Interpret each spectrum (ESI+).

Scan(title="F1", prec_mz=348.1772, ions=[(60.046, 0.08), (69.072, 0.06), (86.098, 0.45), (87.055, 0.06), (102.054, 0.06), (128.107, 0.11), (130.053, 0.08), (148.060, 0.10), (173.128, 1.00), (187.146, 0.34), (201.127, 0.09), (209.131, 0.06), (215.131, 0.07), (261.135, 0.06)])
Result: Likely formula C14H25N3O7 ([M+H]+, ion C14H26N3O7+). Class: Polypeptides. tR 1.8 min.
Chance of each structure for C14H25N3O7 [M+H]+: Leu-Ser-Glu, CC(C)CC(N)C(=O)NC(CO)C(=O)NC(CCC(=O)O)C(=O)O: 17%; not listed: 83%
Annotated peaks: m/z 87.055 C3H7N2O+; m/z 102.054 C4H8NO2+; m/z 128.107 C7H14NO+; m/z 148.060 C5H10NO4+; m/z 173.128 C8H17N2O2+; m/z 261.135 C12H21O6+ (C2H5N3O lost)

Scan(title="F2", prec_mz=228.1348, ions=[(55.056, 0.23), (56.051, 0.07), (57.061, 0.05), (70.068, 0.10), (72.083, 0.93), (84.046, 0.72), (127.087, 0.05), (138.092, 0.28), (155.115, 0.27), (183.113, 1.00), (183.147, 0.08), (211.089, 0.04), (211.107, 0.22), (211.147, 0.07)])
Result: The ion is C10H18N3O3+. This scan alone may not settle the call. Much of the strong signal is not assigned to this ion. tR 1.8 min.

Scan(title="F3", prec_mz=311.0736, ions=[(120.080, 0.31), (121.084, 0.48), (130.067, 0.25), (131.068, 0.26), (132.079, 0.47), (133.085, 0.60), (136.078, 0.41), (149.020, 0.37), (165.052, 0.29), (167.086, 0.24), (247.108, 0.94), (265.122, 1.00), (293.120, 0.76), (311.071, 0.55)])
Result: Neutral losses: C6H10O5 to 149.020. By mass alone: 120.080 C8H10N+. Commonly read as 120.080 (phenylalanine immonium), though other structures fit. tR 1.8 min.

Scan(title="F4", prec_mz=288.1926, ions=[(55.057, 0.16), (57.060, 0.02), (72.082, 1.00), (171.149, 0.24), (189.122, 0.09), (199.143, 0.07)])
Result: Ion formula probably C13H26N3O4+. This scan alone may not settle the call. Much of the strong signal is not assigned to this ion. tR 1.8 min.

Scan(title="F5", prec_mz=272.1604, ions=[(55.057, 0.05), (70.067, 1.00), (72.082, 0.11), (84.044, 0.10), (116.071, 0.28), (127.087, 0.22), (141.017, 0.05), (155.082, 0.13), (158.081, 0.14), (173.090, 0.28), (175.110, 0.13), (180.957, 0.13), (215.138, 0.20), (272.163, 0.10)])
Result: Ion formula probably C12H22N3O4+. This ion alone may not settle the call. Much of the strong signal is not assigned to this ion. tR 1.8 min.

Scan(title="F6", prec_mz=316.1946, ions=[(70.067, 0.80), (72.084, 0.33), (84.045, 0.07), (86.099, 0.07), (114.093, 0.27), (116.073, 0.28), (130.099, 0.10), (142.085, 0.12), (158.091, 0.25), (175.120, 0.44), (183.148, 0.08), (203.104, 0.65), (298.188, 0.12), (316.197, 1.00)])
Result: By mass alone: 84.045 C4H6NO+. tR 1.8 min.

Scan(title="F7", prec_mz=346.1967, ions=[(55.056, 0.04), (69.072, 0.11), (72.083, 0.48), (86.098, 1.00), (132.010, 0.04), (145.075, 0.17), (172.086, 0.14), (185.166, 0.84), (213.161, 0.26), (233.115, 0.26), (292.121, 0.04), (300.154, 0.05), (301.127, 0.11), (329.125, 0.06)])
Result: [M+H]+ of C15H27N3O6; a weak lead is Leu-Asp-Val, CC(C)CC(N)C(=O)NC(CC(=O)O)C(=O)NC(C(=O)O)C(C)C or something close to it. Class: Polypeptides. tR 1.9 min.
Annotated peaks: m/z 86.098 C5H12N+; m/z 172.086 C10H10N3+; m/z 185.166 C10H21N2O+; m/z 213.161 C11H21N2O2+; m/z 233.115 C9H17N2O5+

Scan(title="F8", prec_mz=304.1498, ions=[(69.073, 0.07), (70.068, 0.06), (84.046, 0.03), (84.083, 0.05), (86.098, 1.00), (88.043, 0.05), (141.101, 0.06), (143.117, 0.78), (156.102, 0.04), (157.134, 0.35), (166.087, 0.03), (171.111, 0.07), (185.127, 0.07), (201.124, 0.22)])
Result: The ion is C12H22N3O6+. This scan alone may not settle the call. tR 1.9 min.

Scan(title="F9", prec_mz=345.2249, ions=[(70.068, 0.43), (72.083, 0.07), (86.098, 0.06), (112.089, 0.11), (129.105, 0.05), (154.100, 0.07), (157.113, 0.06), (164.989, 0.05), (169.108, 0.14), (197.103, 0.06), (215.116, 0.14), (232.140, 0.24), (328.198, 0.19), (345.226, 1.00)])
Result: Likely formula C14H28N6O4 ([M+H]+, ion C14H29N6O4+). tR 1.8 min.
Chance of each structure for C14H28N6O4 [M+H]+: Arg-Gly-Ile, CCC(C)C(NC(=O)CNC(=O)C(N)CCCN=C(N)N)C(=O)O: 7%; Arg-Gly-Leu, CC(C)CC(NC(=O)CNC(=O)C(N)CCCN=C(N)N)C(=O)O: 3%; not listed: 90%
Annotated peaks: m/z 169.108 C7H13N4O+; m/z 197.103 C8H13N4O2+; m/z 232.140 C8H18N5O3+; m/z 328.198 C14H26N5O4+ (NH3 lost); m/z 345.226 C14H29N6O4+ (precursor)

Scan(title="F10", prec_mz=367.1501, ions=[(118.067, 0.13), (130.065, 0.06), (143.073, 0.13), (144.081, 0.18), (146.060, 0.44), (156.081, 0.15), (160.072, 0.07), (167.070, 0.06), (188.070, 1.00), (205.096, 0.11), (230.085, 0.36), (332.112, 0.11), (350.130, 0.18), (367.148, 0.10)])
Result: [M+H]+ of C17H22N2O7; a weak lead is 1-beta-D-Glucopyranosyl-L-tryptophan, NC(Cc1cn(C2OC(CO)C(O)C(O)C2O)c2ccccc12)C(=O)O or something close to it. tR 1.8 min.
Chance of each structure for C17H22N2O7 [M+H]+: Tryptophan 2-C-mannoside, NC(Cc1c(C2OC(CO)C(O)C(O)C2O)[nH]c2ccccc12)C(=O)O: 29%; 1-beta-D-Glucopyranosyl-L-tryptophan, NC(Cc1cn(C2OC(CO)C(O)C(O)C2O)c2ccccc12)C(=O)O: 9%; NC(Cc1c[nH]c2ccccc12)C(=O)OC1C(O)OC(CO)C(O)C1O: 4%; not listed: 58%
Annotated peaks: m/z 130.065 C9H8N+; m/z 143.073 C10H9N+•; m/z 144.081 C10H10N+; m/z 146.060 C9H8NO+; m/z 156.081 C11H10N+; m/z 167.070 C9H11O3+; m/z 188.070 C11H10NO2+; m/z 230.085 C16H10N2+•; m/z 332.112 C17H18NO6+ (H2O + NH3 lost); m/z 367.148 C17H23N2O7+ (precursor)

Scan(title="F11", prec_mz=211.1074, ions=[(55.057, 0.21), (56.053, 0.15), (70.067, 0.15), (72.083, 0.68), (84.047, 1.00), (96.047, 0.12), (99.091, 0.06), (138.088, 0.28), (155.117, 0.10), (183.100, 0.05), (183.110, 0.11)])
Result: The ion is C10H15N2O3+. This ion alone may not settle the call. Much of the strong signal is not assigned to this ion. tR 1.8 min.

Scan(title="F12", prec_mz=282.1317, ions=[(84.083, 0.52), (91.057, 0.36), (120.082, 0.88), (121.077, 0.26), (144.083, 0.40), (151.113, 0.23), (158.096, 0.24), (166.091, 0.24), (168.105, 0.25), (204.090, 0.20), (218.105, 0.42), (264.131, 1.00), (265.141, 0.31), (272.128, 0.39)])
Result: By mass alone: 151.113 C10H15O+, 120.082 C8H10N+. Commonly read as 120.082 (phenylalanine immonium), though other structures fit. tR 1.9 min.

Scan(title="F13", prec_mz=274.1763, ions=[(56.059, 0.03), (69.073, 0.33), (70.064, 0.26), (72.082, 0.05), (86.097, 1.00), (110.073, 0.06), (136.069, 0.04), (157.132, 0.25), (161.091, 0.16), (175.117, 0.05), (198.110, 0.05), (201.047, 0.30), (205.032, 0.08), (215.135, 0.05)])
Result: Ion formula probably C12H24N3O4+. tR 1.9 min.
Chance of each structure for C12H23N3O4 [M+H]+: Ile-Ala-Ala, CCC(C)C(N)C(=O)NC(C)C(=O)NC(C)C(=O)O: 26%; Leu-Ala-Ala, CC(C)CC(N)C(=O)NC(C)C(=O)NC(C)C(=O)O: 8%; not listed: 66%
Annotated peaks: m/z 72.082 C4H10N+; m/z 86.097 C5H12N+; m/z 161.091 C6H13N2O3+

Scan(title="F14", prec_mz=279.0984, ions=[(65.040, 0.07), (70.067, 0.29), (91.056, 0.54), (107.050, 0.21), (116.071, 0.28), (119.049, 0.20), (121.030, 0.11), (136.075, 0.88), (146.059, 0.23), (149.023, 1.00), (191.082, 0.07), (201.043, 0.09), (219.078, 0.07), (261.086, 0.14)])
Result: Likely metal adduct ion. tR 1.9 min.

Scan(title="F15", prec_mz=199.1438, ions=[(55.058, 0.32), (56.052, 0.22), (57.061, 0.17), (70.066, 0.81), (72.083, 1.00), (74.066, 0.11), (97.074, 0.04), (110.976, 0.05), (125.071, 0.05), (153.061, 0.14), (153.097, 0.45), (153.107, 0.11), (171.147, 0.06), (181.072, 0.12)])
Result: Ion formula probably C10H19N2O2+. This scan alone may not settle the call. Much of the strong signal is not assigned to this ion. tR 1.8 min.

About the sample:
Source given for the study: vinegar
MS platform: Agilent 5977B,  TripleTOF5600
Sample metadata: material: commercial vinegar
Study: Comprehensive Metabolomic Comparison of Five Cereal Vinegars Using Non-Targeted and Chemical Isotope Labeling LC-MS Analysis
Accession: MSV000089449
